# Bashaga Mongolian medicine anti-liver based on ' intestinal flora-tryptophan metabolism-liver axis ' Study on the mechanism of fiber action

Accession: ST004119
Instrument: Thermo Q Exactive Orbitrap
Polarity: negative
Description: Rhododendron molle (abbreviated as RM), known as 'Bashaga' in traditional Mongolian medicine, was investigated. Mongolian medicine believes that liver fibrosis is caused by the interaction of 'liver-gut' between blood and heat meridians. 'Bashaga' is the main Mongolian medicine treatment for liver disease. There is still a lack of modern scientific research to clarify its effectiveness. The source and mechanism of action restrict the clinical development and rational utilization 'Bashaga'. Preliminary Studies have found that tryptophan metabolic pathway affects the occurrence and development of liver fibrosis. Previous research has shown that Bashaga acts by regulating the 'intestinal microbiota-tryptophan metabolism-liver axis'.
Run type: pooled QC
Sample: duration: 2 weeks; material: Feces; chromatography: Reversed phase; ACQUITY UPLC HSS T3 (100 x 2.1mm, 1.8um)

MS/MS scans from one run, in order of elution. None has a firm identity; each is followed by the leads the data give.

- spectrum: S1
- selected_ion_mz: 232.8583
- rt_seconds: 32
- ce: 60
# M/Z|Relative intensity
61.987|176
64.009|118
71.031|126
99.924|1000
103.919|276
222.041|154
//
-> Reads as inorganic or metal-containing ion.

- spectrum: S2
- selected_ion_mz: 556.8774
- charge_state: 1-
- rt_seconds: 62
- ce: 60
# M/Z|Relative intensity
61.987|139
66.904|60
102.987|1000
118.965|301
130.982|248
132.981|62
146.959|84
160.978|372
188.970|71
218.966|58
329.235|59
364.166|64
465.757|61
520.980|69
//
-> Reads as inorganic or metal-containing ion.

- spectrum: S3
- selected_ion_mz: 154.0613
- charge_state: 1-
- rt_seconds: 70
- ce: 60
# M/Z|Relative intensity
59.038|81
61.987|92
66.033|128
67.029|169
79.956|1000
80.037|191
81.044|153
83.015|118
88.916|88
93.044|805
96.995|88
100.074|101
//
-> C6H8N3O2-; most likely C6H9N3O2 as [M-H]-. No structure assigned. Much of the strong signal is not assigned to this ion.

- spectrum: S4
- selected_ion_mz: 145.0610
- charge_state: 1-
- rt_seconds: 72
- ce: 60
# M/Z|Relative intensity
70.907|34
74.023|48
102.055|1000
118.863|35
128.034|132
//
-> Precursor loses NH3 to 128.034, HNCO to 102.055. Formula: undetermined. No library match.

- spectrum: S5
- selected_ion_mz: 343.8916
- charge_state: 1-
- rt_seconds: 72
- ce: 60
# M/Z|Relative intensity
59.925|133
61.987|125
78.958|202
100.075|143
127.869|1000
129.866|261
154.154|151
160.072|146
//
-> Reads as inorganic or metal-containing ion.

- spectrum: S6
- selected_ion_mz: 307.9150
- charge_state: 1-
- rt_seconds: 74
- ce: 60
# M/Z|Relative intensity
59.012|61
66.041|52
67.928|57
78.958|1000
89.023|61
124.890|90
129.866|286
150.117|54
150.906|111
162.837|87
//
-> Reads as inorganic or metal-containing ion.

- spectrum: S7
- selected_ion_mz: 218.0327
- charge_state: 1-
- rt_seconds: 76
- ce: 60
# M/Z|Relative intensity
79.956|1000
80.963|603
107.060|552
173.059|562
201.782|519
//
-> Reads as inorganic or metal-containing ion.

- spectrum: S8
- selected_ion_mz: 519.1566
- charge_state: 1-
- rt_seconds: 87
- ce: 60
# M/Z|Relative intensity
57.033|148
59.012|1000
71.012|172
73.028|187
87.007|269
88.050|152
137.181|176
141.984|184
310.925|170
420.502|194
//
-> Ion formula probably C18H31O17-. A better scan would help confirm this. Much of the strong signal is not assigned to this ion.

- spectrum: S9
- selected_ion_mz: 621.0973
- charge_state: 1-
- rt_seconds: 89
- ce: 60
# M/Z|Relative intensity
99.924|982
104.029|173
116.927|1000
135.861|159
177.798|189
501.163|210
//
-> Reads as inorganic or metal-containing ion.

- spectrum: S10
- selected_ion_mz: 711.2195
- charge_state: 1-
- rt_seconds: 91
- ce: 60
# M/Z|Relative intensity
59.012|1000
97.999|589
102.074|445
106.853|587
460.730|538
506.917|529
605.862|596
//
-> Ion formula probably C25H43O23-. This ion alone may not settle the call. Much of the strong signal is not assigned to this ion.

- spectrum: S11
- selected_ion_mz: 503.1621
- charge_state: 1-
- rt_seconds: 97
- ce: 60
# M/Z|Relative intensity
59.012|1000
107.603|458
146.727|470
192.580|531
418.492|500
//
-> Ion formula probably C18H31O16-. A better scan would help confirm this. Much of the strong signal is not assigned to this ion.

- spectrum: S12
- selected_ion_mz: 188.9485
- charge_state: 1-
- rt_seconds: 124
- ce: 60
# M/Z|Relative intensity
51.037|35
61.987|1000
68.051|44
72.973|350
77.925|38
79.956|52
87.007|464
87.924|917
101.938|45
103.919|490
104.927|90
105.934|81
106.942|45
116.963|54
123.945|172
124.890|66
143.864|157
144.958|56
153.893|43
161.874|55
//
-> Reads as inorganic or metal-containing ion.

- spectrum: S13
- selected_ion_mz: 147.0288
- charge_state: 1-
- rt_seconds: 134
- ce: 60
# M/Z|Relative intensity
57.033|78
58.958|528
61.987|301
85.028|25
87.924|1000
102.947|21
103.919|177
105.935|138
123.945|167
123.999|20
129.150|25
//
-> Reads as inorganic or metal-containing ion. The spectrum may be mixed.

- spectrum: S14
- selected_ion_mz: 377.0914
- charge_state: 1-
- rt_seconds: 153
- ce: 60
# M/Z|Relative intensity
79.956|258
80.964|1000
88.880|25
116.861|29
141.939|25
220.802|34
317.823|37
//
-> Ion formula probably C15H21O9S-.

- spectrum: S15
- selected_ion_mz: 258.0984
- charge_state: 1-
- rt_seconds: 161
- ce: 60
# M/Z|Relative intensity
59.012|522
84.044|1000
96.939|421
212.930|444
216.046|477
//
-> Ion formula probably C11H16NO6-. Much of the strong signal is not assigned to this ion. The spectrum may be mixed.

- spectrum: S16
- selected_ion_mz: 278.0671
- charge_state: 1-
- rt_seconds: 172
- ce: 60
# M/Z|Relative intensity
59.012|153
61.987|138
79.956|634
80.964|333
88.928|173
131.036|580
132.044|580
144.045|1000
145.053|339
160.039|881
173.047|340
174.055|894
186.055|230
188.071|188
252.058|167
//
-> Fragments with one fitting formula: 173.047 C7H9O5-, 145.053 C7H5N4-, 131.036 C5H7O4-. Formula: undetermined. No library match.
